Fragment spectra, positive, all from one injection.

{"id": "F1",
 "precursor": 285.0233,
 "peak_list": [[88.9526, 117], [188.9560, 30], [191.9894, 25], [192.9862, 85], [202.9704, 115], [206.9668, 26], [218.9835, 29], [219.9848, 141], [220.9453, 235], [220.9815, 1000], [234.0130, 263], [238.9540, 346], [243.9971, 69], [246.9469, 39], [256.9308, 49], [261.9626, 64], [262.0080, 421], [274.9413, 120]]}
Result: Likely inorganic or metal-containing ion. It comes off at 0.6 min.

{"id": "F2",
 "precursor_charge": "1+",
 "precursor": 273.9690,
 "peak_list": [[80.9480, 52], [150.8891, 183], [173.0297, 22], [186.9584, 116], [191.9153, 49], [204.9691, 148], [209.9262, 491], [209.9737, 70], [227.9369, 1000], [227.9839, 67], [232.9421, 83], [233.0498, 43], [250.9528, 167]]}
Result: Likely inorganic or metal-containing ion. It comes off at 0.7 min.

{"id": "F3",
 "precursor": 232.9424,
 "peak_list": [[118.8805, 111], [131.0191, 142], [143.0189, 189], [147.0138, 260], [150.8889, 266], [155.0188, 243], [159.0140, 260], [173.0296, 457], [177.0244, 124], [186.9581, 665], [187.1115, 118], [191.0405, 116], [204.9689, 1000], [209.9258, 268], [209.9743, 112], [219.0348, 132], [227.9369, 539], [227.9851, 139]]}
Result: Not annotated. It comes off at 0.8 min.

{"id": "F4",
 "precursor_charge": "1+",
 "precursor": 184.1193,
 "peak_list": [[84.0809, 13], [97.0397, 26, "C4H5N2O+"], [97.0648, 14], [110.0601, 26], [114.0663, 343, "C4H8N3O+"], [124.0758, 47], [124.1122, 14], [125.0598, 16], [127.0502, 28], [138.0913, 24], [139.0753, 15], [142.0863, 22], [152.0707, 29], [152.1071, 13], [166.0623, 29], [166.0859, 28], [166.1591, 32], [184.1194, 1000, "C7H14N5O+ (precursor)"]]}
Result: [M+H]+ of C7H13N5O; best candidate, uncertain: Simazine-2-hydroxy, CCNc1nc(O)nc(NCC)n1. Class: Triazines. It comes off at 2.6 min.
Possible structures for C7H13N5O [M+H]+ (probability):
Simazine-2-hydroxy, CCNc1nc(O)nc(NCC)n1: 0.51
other: 0.49

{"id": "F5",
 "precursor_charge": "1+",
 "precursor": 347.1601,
 "peak_list": [[83.0495, 14, "C5H7O+"], [95.0492, 16, "C6H7O+"], [97.0648, 11, "C6H9O+"], [99.0440, 11, "C5H7O2+"], [109.0649, 18, "C7H9O+"], [111.0440, 12, "C6H7O2+"], [121.0651, 13, "C8H9O+"], [135.0807, 11, "C9H11O+"], [145.1014, 12], [147.0804, 11, "C10H11O+"], [151.0757, 12, "C9H11O2+"], [175.0756, 12, "C11H11O2+"], [285.1593, 63, "C17H21N2O2+"], [301.1143, 19], [303.1708, 11, "C17H23N2O3+"], [329.1118, 34], [329.1492, 133, "C18H21N2O4+"], [347.1610, 1000, "C18H23N2O5+ (precursor)"]]}
Result: Likely formula C18H22N2O5 ([M+H]+, ion C18H23N2O5+). This scan alone may not settle the call. It comes off at 2.9 min.

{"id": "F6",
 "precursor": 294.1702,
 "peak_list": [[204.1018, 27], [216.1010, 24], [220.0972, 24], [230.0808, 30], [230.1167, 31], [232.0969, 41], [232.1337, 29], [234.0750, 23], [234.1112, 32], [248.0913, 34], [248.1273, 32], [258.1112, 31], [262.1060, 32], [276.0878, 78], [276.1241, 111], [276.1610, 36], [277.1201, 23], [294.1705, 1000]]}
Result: Ion formula probably C16H24NO4+. It comes off at 3.0 min.

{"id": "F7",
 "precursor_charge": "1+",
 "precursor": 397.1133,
 "peak_list": [[201.0909, 299, "C13H13O2+"], [213.0915, 280, "C14H13O2+"], [227.1071, 273, "C15H15O2+"], [269.1176, 292], [287.0928, 345], [287.1281, 325], [315.0866, 316, "C17H15O6+"], [315.1239, 562], [333.0980, 578, "C17H17O7+"], [333.1367, 464], [343.1194, 364], [351.1087, 338, "C17H19O8+"], [361.0932, 366], [361.1337, 547], [365.1368, 308], [379.1064, 430], [379.1476, 1000], [380.1360, 363]]}
Result: Ion formula probably C18H21O10+. It comes off at 3.2 min.

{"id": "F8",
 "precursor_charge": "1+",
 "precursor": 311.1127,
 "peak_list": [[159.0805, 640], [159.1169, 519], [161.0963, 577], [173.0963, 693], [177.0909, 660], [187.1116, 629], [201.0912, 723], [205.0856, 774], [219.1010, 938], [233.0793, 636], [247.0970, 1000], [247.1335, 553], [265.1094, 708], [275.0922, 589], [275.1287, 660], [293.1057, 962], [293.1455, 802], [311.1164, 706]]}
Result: Likely calcium adduct ion: CaC9H23N2O7+. It comes off at 4.1 min.

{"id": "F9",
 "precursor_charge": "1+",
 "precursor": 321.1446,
 "peak_list": [[145.1012, 119], [157.1012, 115, "C12H13+"], [159.0807, 104, "C11H11O+"], [173.0963, 124, "C12H13O+"], [187.1115, 109, "C13H15O+"], [201.0904, 123, "C13H13O2+"], [215.1051, 154], [229.1201, 152], [257.1181, 174], [261.1201, 133], [275.0985, 106], [275.1315, 199], [285.1139, 110], [289.1182, 333, "C15H17N2O4+"], [289.1557, 127], [303.1302, 371], [303.1676, 151], [321.1433, 1000, "C16H21N2O5+ (precursor)"]]}
Result: Ion formula probably C16H21N2O5+. It comes off at 4.2 min.
Possible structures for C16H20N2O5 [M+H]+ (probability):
CC1CCC2C(OC(=O)C23CCN=N3)C(C)(O)C12C=CC(=O)O2: 0.10
CC1CCC2C(OC(=O)C23CCN=N3)C2(C)OC(=O)C=CC12O: 0.08
other: 0.82

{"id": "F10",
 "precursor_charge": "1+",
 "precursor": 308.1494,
 "peak_list": [[122.0601, 133, "C7H8NO+"], [147.0913, 54], [148.0955, 74], [216.1018, 198, "C13H14NO2+"], [230.1176, 210, "C14H16NO2+"], [244.0968, 134, "C14H14NO3+"], [246.2217, 166], [248.1279, 67, "C14H18NO3+"], [258.1122, 65, "C15H16NO3+"], [262.1442, 114, "C15H20NO3+"], [264.2324, 788], [276.0877, 52], [276.1234, 217, "C15H18NO4+"], [290.1040, 113], [290.1382, 753, "C16H20NO4+"], [290.1740, 49], [291.1348, 75], [308.1496, 1000, "C16H22NO5+ (precursor)"]]}
Result: Likely formula C16H21NO5 ([M+H]+, ion C16H22NO5+). It comes off at 4.5 min.

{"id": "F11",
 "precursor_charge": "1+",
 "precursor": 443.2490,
 "peak_list": [[89.0598, 358, "C4H9O2+"], [95.0491, 107, "C6H7O+"], [109.0648, 87, "C7H9O+"], [117.0547, 1000, "C5H9O3+"], [123.0805, 89, "C8H11O+"], [125.0599, 79, "C7H9O2+"], [133.0859, 163, "C6H13O3+"], [135.0805, 82, "C9H11O+"], [167.0703, 86, "C9H11O3+"], [185.0963, 78, "C13H13O+"], [189.0909, 85, "C12H13O2+"], [199.1119, 83, "C14H15O+"], [215.1068, 81, "C14H15O2+"], [273.1116, 77], [319.1184, 95], [347.1129, 84], [361.1278, 87], [408.1283, 88]]}
Result: [M+H]+ of C19H38O11; best candidate, uncertain: O=C(O)CCOCCOCCOCCOCCOCCOCCOCCOCCO. It comes off at 4.6 min.
Possible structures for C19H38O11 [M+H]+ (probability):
O=C(O)CCOCCOCCOCCOCCOCCOCCOCCOCCO: 0.69
other: 0.31

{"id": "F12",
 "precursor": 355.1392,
 "peak_list": [[109.0648, 565, "C7H9O+"], [173.0962, 550, "C12H13O+"], [187.1119, 489, "C13H15O+"], [189.0912, 599, "C12H13O2+"], [203.1065, 709, "C13H15O2+"], [217.0864, 648, "C13H13O3+"], [231.1019, 801, "C14H15O3+"], [245.1170, 587, "C15H17O3+"], [259.0967, 651, "C15H15O4+"], [277.1074, 770, "C15H17O5+"], [291.1233, 687, "C16H19O5+"], [291.1590, 493], [309.1901, 1000], [319.1178, 527, "C17H19O6+"], [319.1543, 736], [337.1288, 602, "C17H21O7+"], [337.1655, 575], [355.1370, 553, "C17H23O8+ (precursor)"]]}
Result: Likely formula C17H22O8 ([M+H]+, ion C17H23O8+). It comes off at 5.3 min.

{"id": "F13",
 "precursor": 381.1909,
 "peak_list": [[215.1071, 752, "C14H15O2+"], [229.1224, 813, "C15H17O2+"], [243.1020, 673], [243.1385, 594, "C16H19O2+"], [257.1176, 851], [271.1331, 750, "C17H19O3+"], [275.1281, 588, "C16H19O4+"], [285.1123, 640, "C17H17O4+"], [289.1438, 629, "C17H21O4+"], [299.1642, 596, "C19H23O3+"], [303.1234, 877, "C17H19O5+"], [317.1389, 846, "C18H21O5+"], [317.1752, 629, "C19H25O4+"], [335.1495, 625, "C18H23O6+"], [345.1331, 613], [345.1703, 701, "C20H25O5+"], [363.1442, 1000], [363.1818, 708]]}
Result: Likely formula C20H28O7 ([M+H]+, ion C20H29O7+). It comes off at 5.9 min.

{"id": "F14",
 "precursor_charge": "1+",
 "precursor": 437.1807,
 "peak_list": [[95.0855, 395, "C7H11+"], [107.0855, 441, "C8H11+"], [109.0649, 512, "C7H9O+"], [115.0389, 350, "C5H7O3+"], [119.0856, 434, "C9H11+"], [123.0805, 380, "C8H11O+"], [135.0804, 379, "C9H11O+"], [145.1011, 365], [161.0961, 360, "C11H13O+"], [171.1165, 353, "C13H15+"], [173.0963, 366, "C12H13O+"], [253.1233, 350, "C17H17O2+"], [299.1298, 454], [313.1456, 356], [341.1775, 389], [359.1510, 456], [419.1720, 446], [437.1782, 1000, "C22H29O9+ (precursor)"]]}
Result: Likely formula C22H28O9 ([M+H]+, ion C22H29O9+). It comes off at 6.8 min.
Possible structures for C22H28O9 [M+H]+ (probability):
holocanthone, CC(=O)OC1C(=O)OC2CC3C(C)=CC(=O)C(O)C3(C)C3C4(O)OCC23C1C(C)C4O: 0.06
Samaderine X, CC(=O)OC1C(=O)OC2CC3C(C)=CC(=O)C(O)C3(C)C3C(O)C(O)C4(C)OCC23C14: 0.04
other: 0.90

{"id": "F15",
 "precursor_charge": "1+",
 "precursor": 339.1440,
 "peak_list": [[145.1014, 552], [173.0963, 661, "C12H13O+"], [175.1120, 542, "C12H15O+"], [187.1118, 575, "C13H15O+"], [191.1068, 589, "C12H15O2+"], [201.0909, 666, "C13H13O2+"], [219.1018, 689, "C13H15O3+"], [229.1228, 544, "C15H17O2+"], [233.1170, 616, "C14H17O3+"], [243.1386, 594, "C16H19O2+"], [247.0961, 625, "C14H15O4+"], [261.1126, 827, "C15H17O4+"], [261.1487, 726, "C16H21O3+"], [275.1643, 699], [279.1235, 555, "C15H19O5+"], [303.1595, 616], [321.1699, 1000], [339.1425, 616, "C17H23O7+ (precursor)"]]}
Result: Likely formula C17H22O7 ([M+H]+, ion C17H23O7+). It comes off at 7.1 min.

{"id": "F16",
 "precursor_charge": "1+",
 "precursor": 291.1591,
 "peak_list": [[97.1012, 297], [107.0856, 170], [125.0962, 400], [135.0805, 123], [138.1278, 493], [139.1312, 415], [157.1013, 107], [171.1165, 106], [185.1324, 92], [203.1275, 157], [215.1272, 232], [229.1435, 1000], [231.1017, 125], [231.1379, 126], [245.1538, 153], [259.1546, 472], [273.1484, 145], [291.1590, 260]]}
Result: Composition C17H23O4+; not identified further. It comes off at 7.4 min.

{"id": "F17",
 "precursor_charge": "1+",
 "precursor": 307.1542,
 "peak_list": [[95.0856, 429, "C7H11+"], [119.0857, 434, "C9H11+"], [133.1013, 391, "C10H13+"], [145.1014, 424], [155.1068, 686, "C9H15O2+"], [159.1172, 575, "C12H15+"], [173.0963, 430, "C12H13O+"], [173.1328, 414, "C13H17+"], [187.1118, 654, "C13H15O+"], [201.1276, 542, "C14H17O+"], [215.1070, 527, "C14H15O2+"], [229.1233, 640, "C15H17O2+"], [247.1334, 639, "C15H19O3+"], [261.1492, 476, "C16H21O3+"], [275.1283, 471, "C16H19O4+"], [289.1440, 528, "C17H21O4+"], [289.1802, 814], [307.1537, 1000, "C17H23O5+ (precursor)"]]}
Result: Composition C17H23O5+; not identified further. It comes off at 8.0 min.

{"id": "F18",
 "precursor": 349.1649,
 "peak_list": [[107.0856, 399, "C8H11+"], [119.0856, 427, "C9H11+"], [133.1013, 367, "C10H13+"], [145.1012, 370], [161.0964, 373, "C11H13O+"], [171.1171, 373, "C13H15+"], [229.1229, 428, "C15H17O2+"], [243.1382, 491, "C16H19O2+"], [257.1537, 394, "C17H21O2+"], [271.1333, 498, "C17H19O3+"], [271.1696, 483, "C18H23O2+"], [285.1852, 682], [303.1594, 377, "C18H23O4+"], [303.1958, 462], [313.1799, 574], [331.1539, 394, "C19H23O5+"], [331.1908, 987], [349.1638, 1000, "C19H25O6+ (precursor)"]]}
Result: Likely formula C19H24O6 ([M+H]+, ion C19H25O6+). It comes off at 8.3 min.

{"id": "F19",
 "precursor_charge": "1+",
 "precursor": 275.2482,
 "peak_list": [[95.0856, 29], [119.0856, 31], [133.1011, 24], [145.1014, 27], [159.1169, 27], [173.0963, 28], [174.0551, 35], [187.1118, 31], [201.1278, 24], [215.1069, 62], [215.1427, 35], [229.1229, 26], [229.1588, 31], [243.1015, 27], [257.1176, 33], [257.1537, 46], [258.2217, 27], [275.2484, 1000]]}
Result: Mass differences fit NH3 to 258.2217. By mass alone: 159.1169 C12H15+, 133.1011 C10H13+, 119.0856 C9H11+, 95.0856 C7H11+. It comes off at 8.8 min.

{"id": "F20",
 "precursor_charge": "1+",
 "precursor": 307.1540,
 "peak_list": [[95.0856, 400, "C7H11+"], [119.0855, 496, "C9H11+"], [121.1012, 434, "C9H13+"], [133.1012, 440, "C10H13+"], [145.1013, 477], [159.1170, 526, "C12H15+"], [173.0965, 408, "C12H13O+"], [187.1118, 594, "C13H15O+"], [201.1277, 410, "C14H17O+"], [215.1071, 484, "C14H15O2+"], [229.1232, 491, "C15H17O2+"], [229.1588, 398, "C16H21O+"], [247.1333, 584, "C15H19O3+"], [261.1852, 516], [271.1696, 428], [275.1285, 431, "C16H19O4+"], [289.1801, 808], [307.1537, 1000, "C17H23O5+ (precursor)"]]}
Result: Composition C17H23O5+; not identified further. It comes off at 8.8 min.

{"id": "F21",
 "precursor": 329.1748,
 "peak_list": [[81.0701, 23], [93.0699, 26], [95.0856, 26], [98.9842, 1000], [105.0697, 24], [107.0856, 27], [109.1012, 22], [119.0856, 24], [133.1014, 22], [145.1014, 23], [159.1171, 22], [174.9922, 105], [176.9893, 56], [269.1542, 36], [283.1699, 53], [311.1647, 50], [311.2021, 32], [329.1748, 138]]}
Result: Composition C20H25O4+; not identified further. Another ion of the same compound would help confirm this. Much of the strong signal is not assigned to this ion. It comes off at 9.4 min.

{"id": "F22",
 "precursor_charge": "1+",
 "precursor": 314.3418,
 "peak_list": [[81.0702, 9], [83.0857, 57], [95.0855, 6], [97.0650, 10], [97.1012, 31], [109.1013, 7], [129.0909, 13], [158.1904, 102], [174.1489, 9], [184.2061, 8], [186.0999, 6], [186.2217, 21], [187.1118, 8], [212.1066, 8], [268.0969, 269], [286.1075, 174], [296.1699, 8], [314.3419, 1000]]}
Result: Composition C20H44NO+; not identified further. This scan alone may not settle the call. It comes off at 9.5 min.

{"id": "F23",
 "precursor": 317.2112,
 "peak_list": [[81.0701, 323, "C6H9+"], [95.0855, 416, "C7H11+"], [107.0855, 438, "C8H11+"], [109.1012, 345, "C8H13+"], [119.0855, 398, "C9H11+"], [133.1012, 320, "C10H13+"], [145.1011, 323], [157.1012, 316, "C12H13+"], [159.1170, 377, "C12H15+"], [183.1168, 304, "C14H15+"], [197.1326, 349, "C15H17+"], [257.1177, 358], [257.1541, 517, "C17H21O2+"], [271.1696, 513, "C18H23O2+"], [285.1500, 356], [299.1645, 764], [299.2008, 566, "C20H27O2+"], [317.2114, 1000, "C20H29O3+ (precursor)"]]}
Result: Composition C20H29O3+; not identified further. It comes off at 9.5 min.

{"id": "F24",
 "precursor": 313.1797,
 "peak_list": [[95.0856, 98, "C7H11+"], [107.0856, 76, "C8H11+"], [109.1013, 87, "C8H13+"], [119.0857, 70, "C9H11+"], [133.1012, 71, "C10H13+"], [157.1015, 73, "C12H13+"], [159.0806, 279, "C11H11O+"], [171.1168, 71, "C13H15+"], [185.0962, 481, "C13H13O+"], [197.0961, 91, "C14H13O+"], [211.1119, 119, "C15H15O+"], [253.0968, 95], [253.1225, 73, "C17H17O2+"], [267.1743, 141, "C19H23O+"], [281.0918, 107], [281.1565, 112], [295.1696, 116, "C20H23O2+"], [313.1799, 1000, "C20H25O3+ (precursor)"]]}
Result: Ion formula probably C20H25O3+. The call may need more than this one scan. It comes off at 9.6 min.

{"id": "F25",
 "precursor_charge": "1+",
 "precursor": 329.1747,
 "peak_list": [[81.0701, 186, "C6H9+"], [93.0700, 151, "C7H9+"], [95.0856, 209, "C7H11+"], [107.0857, 200, "C8H11+"], [109.1012, 156, "C8H13+"], [119.0857, 160, "C9H11+"], [121.1013, 154, "C9H13+"], [145.1014, 168], [157.1012, 137, "C12H13+"], [251.1441, 152, "C18H19O+"], [255.1387, 149, "C17H19O2+"], [269.1542, 242, "C18H21O2+"], [283.1697, 198, "C19H23O2+"], [297.1494, 185, "C19H21O3+"], [297.1873, 262], [311.1644, 251, "C20H23O3+"], [311.2015, 261], [329.1739, 1000, "C20H25O4+ (precursor)"]]}
Result: Composition C20H25O4+; not identified further. It comes off at 9.8 min.

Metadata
Source given for the study: environmental samples
Instrument: Q Exactive
Material: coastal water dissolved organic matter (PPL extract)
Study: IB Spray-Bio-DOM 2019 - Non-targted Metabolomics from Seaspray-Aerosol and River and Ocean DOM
